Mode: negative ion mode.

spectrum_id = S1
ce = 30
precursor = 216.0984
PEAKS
41.9983,"89" "CNO-"
44.0130,"69" "CH2NO-"
74.0301,"119"
84.0410,"32"
87.0553,"999" "C3H7N2O-"
99.0096,"103" "C4H3O3-"
113.0762,"73"
123.0116,"76"
124.0457,"77"
127.0516,"310" "C5H7N2O2- (loss of C3H7NO2)"
154.0959,"278"
Interpretation: Tentatively Alanyl-l-glutamine, CC(N)C(=O)NC(CCC(N)=O)C(=O)O or a related isomer (C8H15N3O4, [M-H]-). (p = 0.65). Eluted at 5.6 min.
Chance of each structure for C8H15N3O4 [M-H]-: Alanyl-l-glutamine, CC(N)C(=O)NC(CCC(N)=O)C(=O)O, p=0.65; not listed, p=0.35

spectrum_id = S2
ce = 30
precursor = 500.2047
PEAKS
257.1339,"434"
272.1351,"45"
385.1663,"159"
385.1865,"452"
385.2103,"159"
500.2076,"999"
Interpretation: Formula candidates: C23H35NO9P- (100% of fragment height). Eluted at 5.6 min.

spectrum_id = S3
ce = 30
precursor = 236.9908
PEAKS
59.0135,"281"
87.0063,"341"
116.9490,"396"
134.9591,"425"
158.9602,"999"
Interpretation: Likely inorganic or metal-containing ion. This scan alone may not settle the call. (p = 0.78) The spectrum may be mixed. Eluted at 5.6 min.

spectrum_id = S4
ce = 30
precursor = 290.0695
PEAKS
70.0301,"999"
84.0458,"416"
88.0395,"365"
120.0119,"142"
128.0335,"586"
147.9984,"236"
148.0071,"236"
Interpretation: Formula candidates: C11H16NO6S- (100% of fragment height). Top candidate: [M-H]- of C11H17NO6S. Assuming C11H16NO6S-: peaks explained: 148.0071 C4H6NO3S-, 128.0335 C5H6NO3-, 120.0119 C3H6NO2S-, 88.0395 C3H6NO2-, 84.0458 C4H6NO-, 70.0301 C3H4NO-. Eluted at 5.6 min.

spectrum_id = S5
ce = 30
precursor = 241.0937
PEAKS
73.0437,"79"
74.0215,"88"
81.0418,"74"
93.0476,"187" "C5H5N2-"
109.0404,"43" "C5H5N2O-"
110.0715,"999" "C5H8N3-"
114.9746,"44"
137.0357,"120" "C6H5N2O2-"
154.0616,"380" "C6H8N3O2- (loss of C3H5NO2)"
157.0646,"115"
158.9582,"77"
159.0152,"103"
167.0921,"106" "C7H11N4O- (loss of C2H2O3)"
Interpretation: Likely formula C9H14N4O4 ([M-H]-, ion C9H13N4O4-). Likely class: Carboxylic acids and derivatives. (p = 0.90). Eluted at 5.7 min.
Chance of each structure for C9H14N4O4 [M-H]-: Nt-Histidinylalanine, NC(Cc1cn(CC(N)C(=O)O)cn1)C(=O)O, p=0.13; Np-Histidinylalanine, NC(Cc1cncn1CC(N)C(=O)O)C(=O)O, p=0.06; Ser-His, NC(CO)C(=O)NC(Cc1cnc[nH]1)C(=O)O, p=0.05; not listed, p=0.76

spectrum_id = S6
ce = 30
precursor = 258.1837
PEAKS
59.0133,"80" "C2H3O2-"
60.9932,"432" "CHO3-"
145.0991,"999" "C6H13N2O2-"
152.9965,"171"
214.1916,"708" "C11H24N3O- (loss of CO2)"
Interpretation: Tentative composition C12H24N3O3-. This scan alone may not settle the call. (p = 0.71). Eluted at 5.7 min.
Chance of each structure for C12H25N3O3 [M-H]-: CN(C)CCCC(=O)NC(CCCCN)C(=O)O (in silico), p=0.07; 2-amino-6-(6-aminohexanoylamino)hexanoic acid, NCCCCCC(=O)NCCCCC(N)C(=O)O, p=0.04; not listed, p=0.89

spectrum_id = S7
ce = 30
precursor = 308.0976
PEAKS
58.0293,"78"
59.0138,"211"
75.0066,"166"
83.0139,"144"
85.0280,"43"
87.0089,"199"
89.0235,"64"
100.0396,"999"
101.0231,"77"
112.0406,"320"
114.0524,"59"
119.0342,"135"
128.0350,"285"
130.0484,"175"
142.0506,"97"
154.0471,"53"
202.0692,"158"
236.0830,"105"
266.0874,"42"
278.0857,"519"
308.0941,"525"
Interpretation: Precursor loses CH2O to 278.0857, C6H12O6 to 128.0350. Small ions: 89.0235 C3H5O3-, 87.0089 C3H3O3-, 59.0138 C2H3O2-, 58.0293 C2H4NO-. Eluted at 5.7 min.

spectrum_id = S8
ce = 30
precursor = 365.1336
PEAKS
58.0304,"128" "C2H4NO-"
59.0143,"52" "C2H3O2-"
102.0232,"181"
130.0623,"178"
153.0708,"360" "C12H9-"
156.0844,"195"
157.0792,"84"
158.0620,"169" "C10H8NO-"
171.0683,"175"
173.1108,"132"
181.0498,"60" "C9H9O4-"
181.0809,"90" "C5H13N2O5-"
183.0930,"439" "C12H11N2-"
187.1045,"168"
199.0853,"126"
201.1081,"127"
215.0753,"131"
217.0902,"263"
227.0837,"185" "C13H11N2O2-"
237.0985,"86" "C9H17O7-"
245.0943,"999" "C13H13N2O3-"
269.0891,"73"
Interpretation: Tentatively Tryptophan 2-C-mannoside, NC(Cc1c(C2OC(CO)C(O)C(O)C2O)[nH]c2ccccc12)C(=O)O (C17H22N2O7, [M-H]-). (p = 0.59). Eluted at 5.7 min.
Chance of each structure for C17H22N2O7 [M-H]-: Tryptophan 2-C-mannoside, NC(Cc1c(C2OC(CO)C(O)C(O)C2O)[nH]c2ccccc12)C(=O)O, p=0.59; O=C(O)C1Cc2c([nH]c3ccccc23)C(C(O)C(O)C(O)C(O)CO)N1, p=0.05; NC(Cc1c[nH]c2ccccc12)C(=O)C(O)C(=O)C(O)C(O)C(O)CO, p=0.03; not listed, p=0.33

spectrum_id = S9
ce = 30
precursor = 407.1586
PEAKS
59.0140,"243" "C2H3O2-"
127.0481,"55"
128.0338,"717"
147.0456,"59" "C9H7O2-"
164.0697,"999"
275.1032,"728" "C14H15N2O4-"
329.1190,"354"
Interpretation: The ion is C18H23N4O7-. This scan alone may not settle the call. (p = 0.90). Eluted at 5.7 min.

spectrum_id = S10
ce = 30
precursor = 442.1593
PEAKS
74.0251,"253" "C2H4NO2-"
118.0515,"999" "C4H8NO3-"
118.0570,"160"
185.0946,"300"
Interpretation: Tentative composition C16H28NO13-. This scan alone may not settle the call. (p = 0.70). Eluted at 5.8 min.
Chance of each structure for C16H29NO13 [M-H]-: CC(O)C(N)C(=O)OCC1OC(OC2(CO)OC(CO)C(O)C2O)C(O)C(O)C1O, p=0.25; CC(O)C(N)C(=O)OC1C(OC2(CO)OC(CO)C(O)C2O)OC(CO)C(O)C1O, p=0.03; not listed, p=0.72

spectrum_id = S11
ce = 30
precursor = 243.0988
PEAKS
73.0292,"150" "C3H5O2-"
81.0418,"33"
81.0464,"82" "C4H5N2-"
92.0519,"35"
109.0741,"76"
109.0894,"38"
112.9842,"65"
116.9504,"39"
119.0601,"119" "C7H7N2-"
121.0507,"60" "C4H9O4-"
121.0758,"53" "C7H9N2-"
122.0604,"228" "C7H8NO-"
131.0611,"70" "C8H7N2-"
147.0506,"199"
149.0728,"999" "C8H9N2O- (loss of C2H6O4)"
153.0745,"75"
166.0771,"86"
182.9947,"49"
Interpretation: Tentative composition C10H15N2O5-. (p = 0.53). Eluted at 5.8 min.

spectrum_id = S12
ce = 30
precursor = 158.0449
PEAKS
59.0169,"73"
60.0168,"147"
61.9905,"112"
71.0143,"999" "C3H3O2- (loss of C3H5NO2)"
114.0539,"684"
Interpretation: Tentative composition C6H8NO4-. This scan alone may not settle the call. (p = 0.87). Eluted at 5.8 min.

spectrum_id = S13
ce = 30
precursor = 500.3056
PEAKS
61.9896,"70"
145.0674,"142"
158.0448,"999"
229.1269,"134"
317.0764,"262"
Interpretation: Not annotated. The spectrum may be mixed. Eluted at 5.8 min.

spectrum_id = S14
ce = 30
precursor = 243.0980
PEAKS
71.0152,"38"
73.0283,"112" "C3H5O2-"
81.0456,"211" "C4H5N2-"
108.0468,"47" "C6H6NO-"
109.0743,"72"
121.0568,"100"
121.0777,"75" "C7H9N2-"
122.0599,"189" "C7H8NO-"
131.0609,"78" "C8H7N2-"
147.0555,"69" "C8H7N2O- (loss of C2H8O4)"
149.0699,"999" "C8H9N2O- (loss of C2H6O4)"
153.0663,"148" "C7H9N2O2- (loss of C3H6O3)"
166.0730,"110" "C5H12NO5- (loss of C5H3N)"
Interpretation: Tentative composition C10H15N2O5-. (p = 0.53). Eluted at 5.8 min.

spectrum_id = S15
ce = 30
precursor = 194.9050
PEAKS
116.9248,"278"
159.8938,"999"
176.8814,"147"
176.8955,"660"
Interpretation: Likely inorganic or metal-containing ion. (p = 0.80). Eluted at 5.9 min.

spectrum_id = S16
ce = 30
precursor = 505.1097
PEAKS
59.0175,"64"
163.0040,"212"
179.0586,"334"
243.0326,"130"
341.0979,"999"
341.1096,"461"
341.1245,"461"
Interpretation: Formula candidates: C22H21N2O12- (94% of fragment height). Eluted at 5.9 min.

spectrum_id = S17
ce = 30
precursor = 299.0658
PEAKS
59.0125,"195" "C2H3O2-"
128.0371,"246"
156.9913,"91"
173.0119,"999"
Interpretation: Tentatively gamma-Glutamylmethionine, CSCCC(NC(=O)CCC(N)C(=O)O)C(=O)O (C10H18N2O5S, [M+Na-2H]-). Another ion of the same compound would help confirm this. (p = 0.62). Eluted at 5.9 min.

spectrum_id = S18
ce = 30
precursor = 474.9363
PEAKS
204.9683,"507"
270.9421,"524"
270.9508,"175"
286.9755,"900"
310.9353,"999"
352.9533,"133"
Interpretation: Likely inorganic or metal-containing ion. (p = 0.80). Eluted at 5.9 min.

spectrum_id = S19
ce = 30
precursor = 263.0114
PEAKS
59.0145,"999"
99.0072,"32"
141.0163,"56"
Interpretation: Reads as salt cluster ion (C6H10O7Na3-). (p = 0.97). Eluted at 5.9 min.

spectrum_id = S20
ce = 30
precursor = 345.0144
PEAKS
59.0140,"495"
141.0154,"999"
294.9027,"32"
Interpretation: Reads as salt cluster ion (C8H13O9Na4-). (p = 0.91). Eluted at 5.9 min.

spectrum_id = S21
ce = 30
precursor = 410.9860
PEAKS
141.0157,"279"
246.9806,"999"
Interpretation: Likely inorganic or metal-containing ion. This scan alone may not settle the call. (p = 0.78). Eluted at 5.9 min.

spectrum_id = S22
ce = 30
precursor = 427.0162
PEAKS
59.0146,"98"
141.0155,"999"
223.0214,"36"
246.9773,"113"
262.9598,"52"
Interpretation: Reads as salt cluster ion (C10H16O11Na5-). (p = 0.88). Eluted at 5.9 min.

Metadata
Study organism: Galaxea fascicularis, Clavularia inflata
Acquired on: ABI Sciex 6600 TripleTOF
Study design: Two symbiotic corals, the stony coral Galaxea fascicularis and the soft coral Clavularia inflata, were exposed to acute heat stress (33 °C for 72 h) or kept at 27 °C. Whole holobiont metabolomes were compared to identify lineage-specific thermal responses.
Method: HILIC, negative mode
Time: 72 h
Treatment: heat stress (33 °C)
Material: whole coral holobiont
Sample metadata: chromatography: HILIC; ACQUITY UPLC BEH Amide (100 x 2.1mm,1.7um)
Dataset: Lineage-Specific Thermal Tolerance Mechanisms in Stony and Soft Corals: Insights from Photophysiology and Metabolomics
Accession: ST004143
